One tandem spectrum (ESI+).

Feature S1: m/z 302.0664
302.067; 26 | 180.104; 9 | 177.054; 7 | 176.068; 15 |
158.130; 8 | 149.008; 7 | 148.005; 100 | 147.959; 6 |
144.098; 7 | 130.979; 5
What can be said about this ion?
Ion formula probably C10H17NNaO6S+. Estimated probability 0.55. It comes off at 0.5 min.
Fragment ions: 130.979 C4H3O3S+; 148.005 C2H7NNaO3S+; 176.068 C8H11NNaO2+; 302.067 C10H17NNaO6S+ precursor

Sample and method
Source given for the study: animalia
Acquired on: maXis
Preparation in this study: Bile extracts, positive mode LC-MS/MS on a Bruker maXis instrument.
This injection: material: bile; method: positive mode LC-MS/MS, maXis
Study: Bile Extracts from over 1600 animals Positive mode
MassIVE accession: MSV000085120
